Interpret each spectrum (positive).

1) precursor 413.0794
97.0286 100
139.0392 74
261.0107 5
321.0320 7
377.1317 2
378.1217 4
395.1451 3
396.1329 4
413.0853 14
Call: Candidate ion formulas, none certain: C11H17N4O13+ 0.23; C21H18O7P+ 0.17. By mass alone: 139.0392 C7H7O3+, 97.0286 C5H5O2+. Retention 2.5 min.

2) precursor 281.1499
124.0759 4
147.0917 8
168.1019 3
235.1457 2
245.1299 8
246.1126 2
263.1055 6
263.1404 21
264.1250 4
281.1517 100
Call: Neutral losses: H2O to 263.1404, 2 H2O to 245.1299. By mass alone: 147.0917 C9H11N2+, 124.0759 C7H10NO+. Retention 2.5 min.

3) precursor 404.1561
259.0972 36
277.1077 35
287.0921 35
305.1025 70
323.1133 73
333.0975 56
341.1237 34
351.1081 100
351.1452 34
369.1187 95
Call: Candidate ion formulas, none certain: C17H26NO10+ 0.71. Under C17H26NO10+: fragments: 369.1187 C17H21O9+, 351.1081 C17H19O8+, 341.1237 C16H21O8+, 333.0975 C17H17O7+, 323.1133 C16H19O7+, 305.1025 C16H17O6+, 287.0921 C16H15O5+, 277.1077 C15H17O5+, 259.0972 C15H15O4+. Neutral losses: H2O + NH3 to 369.1187. Retention 2.6 min.

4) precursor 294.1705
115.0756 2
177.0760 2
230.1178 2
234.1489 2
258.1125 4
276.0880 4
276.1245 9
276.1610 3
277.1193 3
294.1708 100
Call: Tentative composition C16H24NO4+. Retention 2.6 min.

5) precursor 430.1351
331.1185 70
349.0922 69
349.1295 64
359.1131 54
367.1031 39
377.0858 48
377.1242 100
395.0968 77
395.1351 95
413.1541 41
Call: Ion formula C18H24NO11+; adduct and structure open. Retention 2.8 min.
Annotated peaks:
- 349.0922 = C17H17O8+ loss of CH7NO3
- 367.1031 = C17H19O9+ loss of CH5NO2
- 395.0968 = C18H19O10+ loss of H2O + NH3

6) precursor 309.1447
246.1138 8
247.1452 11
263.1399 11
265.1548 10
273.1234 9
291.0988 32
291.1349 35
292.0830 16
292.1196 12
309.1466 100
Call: Ion formula C15H21N2O5+; adduct and structure open. A better scan would help confirm this. Retention 3.1 min.
Annotated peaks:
- 247.1452 = C14H19N2O2+ loss of CH2O3
- 263.1399 = C14H19N2O3+ loss of CH2O2
- 265.1548 = C14H21N2O3+ loss of CO2
- 273.1234 = C15H17N2O3+ loss of 2 H2O
- 291.1349 = C15H19N2O4+ loss of H2O
- 309.1466 = C15H21N2O5+ (precursor)

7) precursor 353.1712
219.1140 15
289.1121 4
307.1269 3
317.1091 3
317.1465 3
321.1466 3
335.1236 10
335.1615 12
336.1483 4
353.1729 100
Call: Tentative composition C17H25N2O6+. A better scan would help confirm this. Retention 3.3 min.
Annotated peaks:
- 219.1140 = C12H15N2O2+ loss of C5H10O4
- 335.1615 = C17H23N2O5+ loss of H2O
- 353.1729 = C17H25N2O6+ (precursor)

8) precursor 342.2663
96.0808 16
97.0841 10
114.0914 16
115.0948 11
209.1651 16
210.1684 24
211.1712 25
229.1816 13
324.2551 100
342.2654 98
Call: Neutral losses: H2O to 324.2551. By mass alone: 114.0914 C6H12NO+, 96.0808 C6H10N+. Retention 3.7 min.

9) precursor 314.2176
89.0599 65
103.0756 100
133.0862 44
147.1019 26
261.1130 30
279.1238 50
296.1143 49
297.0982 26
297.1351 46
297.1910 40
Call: [M+NH4]+ of C13H28O7; best candidate, uncertain: hexaethylene glycol monomethyl ether, COCCOCCOCCOCCOCCOCCO. Much of the strong signal is not assigned to this ion. Retention 3.7 min.

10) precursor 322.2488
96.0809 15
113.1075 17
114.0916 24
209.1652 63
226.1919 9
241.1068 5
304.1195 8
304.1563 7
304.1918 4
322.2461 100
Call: Candidate ion formulas, none certain: C18H32N3O2+ 0.27. By mass alone: 114.0916 C6H12NO+, 113.1075 C6H13N2+, 96.0809 C6H10N+. Retention 3.7 min.

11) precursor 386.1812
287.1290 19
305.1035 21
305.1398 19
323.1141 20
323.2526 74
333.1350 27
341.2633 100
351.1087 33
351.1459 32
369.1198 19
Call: C18H28NO8+; most likely C18H24O8 as [M+NH4]+. No structure assigned. Much of the strong signal is not assigned to this ion. Retention 3.8 min.

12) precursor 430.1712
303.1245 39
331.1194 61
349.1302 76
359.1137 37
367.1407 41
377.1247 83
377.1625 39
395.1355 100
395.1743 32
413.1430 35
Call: C19H28NO10+; most likely C19H24O10 as [M+NH4]+. No structure assigned. Retention 4.1 min.

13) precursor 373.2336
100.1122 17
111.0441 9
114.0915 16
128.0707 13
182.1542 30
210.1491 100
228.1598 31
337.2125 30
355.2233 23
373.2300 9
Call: Tentatively O=C(O)CCCCC(=O)NCCCCCCNC(=O)CCCCC(=O)O or a related isomer (C18H32N2O6, [M+H]+). Class: Carboxylic acids and derivatives. Retention 4.5 min.
Annotated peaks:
- 100.1122 = C6H14N+
- 111.0441 = C6H7O2+
- 114.0915 = C6H12NO+
- 128.0707 = C6H10NO2+
- 182.1542 = C11H20NO+ loss of C7H13NO5
- 210.1491 = C12H20NO2+ loss of C6H13NO4
- 228.1598 = C12H22NO3+ loss of C6H11NO3
- 337.2125 = C18H29N2O4+ loss of 2 H2O
- 355.2233 = C18H31N2O5+ loss of H2O
- 373.2300 = C18H33N2O6+ (precursor)
Chance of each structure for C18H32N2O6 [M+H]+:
- O=C(O)CCCCC(=O)NCCCCCCNC(=O)CCCCC(=O)O (0.25)
- other (0.75)

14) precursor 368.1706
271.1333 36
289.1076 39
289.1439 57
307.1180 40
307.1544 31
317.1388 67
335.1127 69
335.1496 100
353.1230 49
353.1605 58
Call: Tentative composition C18H26NO7+. Retention 4.8 min.
Annotated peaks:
- 271.1333 = C17H19O3+ loss of CH7NO4
- 289.1076 = C16H17O5+ loss of C2H9NO2
- 289.1439 = C17H21O4+ loss of CH5NO3
- 307.1180 = C16H19O6+ loss of C2H7NO
- 307.1544 = C17H23O5+ loss of CH3NO2

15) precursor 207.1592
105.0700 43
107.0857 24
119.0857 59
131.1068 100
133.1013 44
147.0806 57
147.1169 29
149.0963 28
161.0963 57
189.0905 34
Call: C10H23O4+; most likely C10H22O4 as [M+H]+. No structure assigned. Retention 4.9 min.

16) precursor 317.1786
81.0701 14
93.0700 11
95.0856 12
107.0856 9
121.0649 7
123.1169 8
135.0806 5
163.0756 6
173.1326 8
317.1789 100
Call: Candidate ion formulas, none certain: C16H29O4S+ 0.51. If right, neutral C16H28O4S, [M+H]+. Under C16H29O4S+: fragments: 173.1326 C13H17+, 163.0756 C10H11O2+, 135.0806 C9H11O+, 123.1169 C9H15+, 121.0649 C8H9O+, 107.0856 C8H11+, 95.0856 C7H11+, 93.0700 C7H9+, 81.0701 C6H9+. Retention 4.9 min.

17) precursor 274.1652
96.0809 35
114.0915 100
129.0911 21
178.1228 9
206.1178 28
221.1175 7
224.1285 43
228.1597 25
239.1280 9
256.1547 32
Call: [M+H]+ of C13H23NO5; best candidate, uncertain: 6-[(6-methoxy-6-oxohexyl)amino]-6-oxohexanoic acid, COC(=O)CCCCCNC(=O)CCCCC(=O)O. Class: Fatty Acyls. Retention 4.9 min.
Annotated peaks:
- 96.0809 = C6H10N+ loss of C7H14O5
- 114.0915 = C6H12NO+ loss of C7H12O4
- 129.0911 = C7H13O2+ loss of C6H11NO3
- 178.1228 = C11H16NO+ loss of C2H8O4
- 206.1178 = C12H16NO2+ loss of CH8O3
- 221.1175 = C13H17O3+ loss of 2 H2O + NH3
- 224.1285 = C12H18NO3+ loss of CH6O2
- 228.1597 = C12H22NO3+ loss of CH2O2
- 239.1280 = C13H19O4+ loss of H2O + NH3
- 256.1547 = C13H22NO4+ loss of H2O
Chance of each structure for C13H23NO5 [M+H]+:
- 6-[(6-methoxy-6-oxohexyl)amino]-6-oxohexanoic acid, COC(=O)CCCCCNC(=O)CCCCC(=O)O (0.65)
- other (0.35)

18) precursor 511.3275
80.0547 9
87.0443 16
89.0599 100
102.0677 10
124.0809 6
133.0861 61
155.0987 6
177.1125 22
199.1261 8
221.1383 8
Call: Candidate ion formulas, none certain: C28H47O8+ 0.61. If right, neutral C28H46O8, [M+H]+. By mass alone: 133.0861 C6H13O3+, 89.0599 C4H9O2+, 87.0443 C4H7O2+. Often a marker: 133.0861 (polyethylene glycol unit), 89.0599 (polyethylene glycol unit); isomers are possible. Retention 5.6 min.

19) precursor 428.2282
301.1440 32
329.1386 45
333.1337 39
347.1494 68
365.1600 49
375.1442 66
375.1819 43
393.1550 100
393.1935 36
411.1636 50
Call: C21H34NO8+; most likely C21H30O8 as [M+NH4]+. No structure assigned. Retention 5.7 min.
Annotated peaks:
- 301.1440 = C18H21O4+ loss of C3H13NO4
- 329.1386 = C19H21O5+ loss of C2H13NO3
- 333.1337 = C18H21O6+ loss of C3H13NO2
- 347.1494 = C19H23O6+ loss of C2H11NO2
- 365.1600 = C19H25O7+ loss of C2H9NO
- 375.1819 = C21H27O6+ loss of 2 H2O + NH3

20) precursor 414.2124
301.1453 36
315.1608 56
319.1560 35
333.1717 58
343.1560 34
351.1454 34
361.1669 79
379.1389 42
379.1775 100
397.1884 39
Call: Ion formula C20H32NO8+; adduct and structure open. Retention 6.1 min.

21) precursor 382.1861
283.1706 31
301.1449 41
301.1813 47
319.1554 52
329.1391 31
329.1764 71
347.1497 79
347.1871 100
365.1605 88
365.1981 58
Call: C19H28NO7+; most likely C19H24O7 as [M+NH4]+. No structure assigned. Retention 6.9 min.
Annotated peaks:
- 319.1554 = C18H23O5+ loss of CH5NO2
- 329.1391 = C19H21O5+ loss of 2 H2O + NH3
- 347.1497 = C19H23O6+ loss of H2O + NH3
- 365.1605 = C19H25O7+ loss of NH3

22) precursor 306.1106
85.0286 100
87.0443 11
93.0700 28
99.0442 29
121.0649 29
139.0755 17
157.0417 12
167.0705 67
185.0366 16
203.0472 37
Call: Tentative composition C13H21ClNO5+. Retention 7.1 min.
Annotated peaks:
- 85.0286 = C4H5O2+
- 87.0443 = C4H7O2+
- 93.0700 = C7H9+
- 99.0442 = C5H7O2+
- 121.0649 = C8H9O+ loss of C5H12ClNO4
- 139.0755 = C8H11O2+ loss of C5H10ClNO3
- 157.0417 = C8H10ClO+ loss of C5H11NO4
- 167.0705 = C9H11O3+ loss of C4H10ClNO2
- 185.0366 = C9H10ClO2+ loss of C4H11NO3
- 203.0472 = C9H12ClO3+ loss of C4H9NO2

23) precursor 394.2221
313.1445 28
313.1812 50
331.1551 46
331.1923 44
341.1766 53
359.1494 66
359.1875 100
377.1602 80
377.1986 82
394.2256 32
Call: C21H32NO6+; most likely C21H28O6 as [M+NH4]+. No structure assigned. Retention 7.3 min.
Annotated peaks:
- 313.1445 = C19H21O4+ loss of C2H11NO2
- 313.1812 = C20H25O3+ loss of CH7NO3
- 331.1551 = C19H23O5+ loss of C2H9NO
- 394.2256 = C21H32NO6+ (precursor)

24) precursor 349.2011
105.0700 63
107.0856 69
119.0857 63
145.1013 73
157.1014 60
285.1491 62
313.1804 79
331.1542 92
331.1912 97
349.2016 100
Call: C20H29O5+; most likely C20H28O5 as [M+H]+. No structure assigned. Retention 7.3 min.
Annotated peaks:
- 105.0700 = C8H9+
- 107.0856 = C8H11+
- 119.0857 = C9H11+
- 157.1014 = C12H13+ loss of C8H16O5
- 285.1491 = C18H21O3+ loss of C2H8O2
- 313.1804 = C20H25O3+ loss of 2 H2O
- 331.1912 = C20H27O4+ loss of H2O
- 349.2016 = C20H29O5+ (precursor)
Chance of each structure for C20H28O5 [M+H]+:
- CC1C(O)CC23COC(=O)C2=CCCC3C1(C)CCC1COC(=O)C1 (0.06)
- CC(C)C12C=C3C(O)CC4C5(C)CCC(OC5=O)C4(C)C3(CC1)OO2 (0.04)
- other (0.90)

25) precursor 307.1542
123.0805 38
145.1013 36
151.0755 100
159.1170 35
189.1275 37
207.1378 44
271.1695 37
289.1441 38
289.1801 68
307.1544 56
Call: C17H23O5+; most likely C17H22O5 as [M+H]+. No structure assigned. Retention 7.3 min.
Annotated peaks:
- 123.0805 = C8H11O+ loss of C9H12O4
- 151.0755 = C9H11O2+ loss of C8H12O3
- 159.1170 = C12H15+ loss of C5H8O5
- 189.1275 = C13H17O+ loss of C4H6O4
- 207.1378 = C13H19O2+ loss of C4H4O3
- 289.1441 = C17H21O4+ loss of H2O
- 307.1544 = C17H23O5+ (precursor)
Chance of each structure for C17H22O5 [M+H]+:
- Tenulin, CC1CC2OC(=O)C3(C)C2C(OC3(C)O)C2(C)C(=O)C=CC12 (0.09)
- Arnicolide A, CC(=O)OC1C2C(CC(C)C3C=CC(=O)C31C)OC(=O)C2C (0.04)
- other (0.87)

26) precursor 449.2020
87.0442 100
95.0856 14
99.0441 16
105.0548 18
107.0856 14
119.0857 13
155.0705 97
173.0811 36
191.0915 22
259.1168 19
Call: Tentatively CC(O)CC(=O)OC(C)CC(=O)OC(C)CC(=O)OC(C)CC(=O)OC(C)CC(=O)O or a related isomer (C20H32O11, [M+H]+). Class: Carboxylic acids and derivatives. Retention 7.3 min.
Annotated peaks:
- 87.0442 = C4H7O2+
- 95.0856 = C7H11+
- 99.0441 = C5H7O2+
- 105.0548 = C4H9O3+
- 107.0856 = C8H11+
- 119.0857 = C9H11+
- 155.0705 = C8H11O3+
- 173.0811 = C8H13O4+
- 191.0915 = C8H15O5+
Chance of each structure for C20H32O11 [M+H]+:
- CC(O)CC(=O)OC(C)CC(=O)OC(C)CC(=O)OC(C)CC(=O)OC(C)CC(=O)O (0.31)
- other (0.69)

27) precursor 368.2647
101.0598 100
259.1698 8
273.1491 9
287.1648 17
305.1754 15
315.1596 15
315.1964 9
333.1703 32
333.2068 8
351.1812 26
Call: C17H38NO7+; most likely C17H34O7 as [M+NH4]+. No structure assigned. Much of the strong signal is not assigned to this ion. Retention 7.3 min.

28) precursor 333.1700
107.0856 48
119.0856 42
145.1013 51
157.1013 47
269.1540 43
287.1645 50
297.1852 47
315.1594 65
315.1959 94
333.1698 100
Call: Ion formula C19H25O5+; adduct and structure open. Retention 7.4 min.
Annotated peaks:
- 107.0856 = C8H11+
- 119.0856 = C9H11+
- 157.1013 = C12H13+ loss of C7H12O5
- 269.1540 = C18H21O2+ loss of CH2O2 + H2O
- 287.1645 = C18H23O3+ loss of CH2O2
- 315.1594 = C19H23O4+ loss of H2O
- 333.1698 = C19H25O5+ (precursor)

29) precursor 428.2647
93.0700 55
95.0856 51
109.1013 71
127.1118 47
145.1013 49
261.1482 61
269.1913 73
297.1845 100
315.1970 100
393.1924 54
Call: C22H38NO7+; most likely C22H34O7 as [M+NH4]+. No structure assigned. Retention 7.5 min.
Annotated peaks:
- 93.0700 = C7H9+
- 95.0856 = C7H11+
- 109.1013 = C8H13+
- 127.1118 = C8H15O+
- 269.1913 = C19H25O+ loss of C3H13NO6
- 297.1845 = C20H25O2+ loss of C2H13NO5

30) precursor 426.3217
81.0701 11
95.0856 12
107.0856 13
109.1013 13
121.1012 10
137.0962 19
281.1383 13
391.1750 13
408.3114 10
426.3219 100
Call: Tentative composition C24H44NO5+. Retention 7.7 min.
Annotated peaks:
- 81.0701 = C6H9+
- 95.0856 = C7H11+
- 107.0856 = C8H11+
- 109.1013 = C8H13+
- 121.1012 = C9H13+
- 137.0962 = C9H13O+
- 408.3114 = C24H42NO4+ loss of H2O
- 426.3219 = C24H44NO5+ (precursor)

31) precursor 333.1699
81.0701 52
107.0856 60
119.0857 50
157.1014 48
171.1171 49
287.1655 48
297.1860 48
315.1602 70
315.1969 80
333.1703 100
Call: Ion formula C19H25O5+; adduct and structure open. Retention 7.9 min.
Annotated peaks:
- 81.0701 = C6H9+
- 107.0856 = C8H11+
- 119.0857 = C9H11+
- 157.1014 = C12H13+ loss of C7H12O5
- 171.1171 = C13H15+ loss of C6H10O5
- 287.1655 = C18H23O3+ loss of CH2O2
- 315.1602 = C19H23O4+ loss of H2O
- 333.1703 = C19H25O5+ (precursor)

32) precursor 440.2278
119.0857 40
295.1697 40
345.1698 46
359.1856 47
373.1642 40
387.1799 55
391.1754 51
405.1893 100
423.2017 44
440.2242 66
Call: Neutral losses: NH3 to 423.2017. By mass alone: 119.0857 C9H11+. Retention 8.0 min.

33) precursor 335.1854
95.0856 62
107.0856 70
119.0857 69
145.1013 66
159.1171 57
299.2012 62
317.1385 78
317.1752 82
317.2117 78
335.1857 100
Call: C19H27O5+; most likely C19H26O5 as [M+H]+. No structure assigned. Retention 8.0 min.
Annotated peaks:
- 95.0856 = C7H11+
- 107.0856 = C8H11+
- 119.0857 = C9H11+
- 159.1171 = C12H15+ loss of C7H12O5
- 317.1752 = C19H25O4+ loss of H2O
- 335.1857 = C19H27O5+ (precursor)

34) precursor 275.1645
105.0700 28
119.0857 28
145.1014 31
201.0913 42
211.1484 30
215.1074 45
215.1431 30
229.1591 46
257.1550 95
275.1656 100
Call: Ion formula C17H23O3+; adduct and structure open. Retention 8.2 min.
Annotated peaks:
- 105.0700 = C8H9+ loss of C9H14O3
- 119.0857 = C9H11+ loss of C8H12O3
- 201.0913 = C13H13O2+ loss of C4H10O
- 211.1484 = C16H19+ loss of CH2O2 + H2O
- 215.1074 = C14H15O2+ loss of C3H8O
- 215.1431 = C15H19O+ loss of C2H4O2
- 229.1591 = C16H21O+ loss of CH2O2
- 275.1656 = C17H23O3+ (precursor)

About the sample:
Source given for the study: environmental samples
Acquired on: Q Exactive
Study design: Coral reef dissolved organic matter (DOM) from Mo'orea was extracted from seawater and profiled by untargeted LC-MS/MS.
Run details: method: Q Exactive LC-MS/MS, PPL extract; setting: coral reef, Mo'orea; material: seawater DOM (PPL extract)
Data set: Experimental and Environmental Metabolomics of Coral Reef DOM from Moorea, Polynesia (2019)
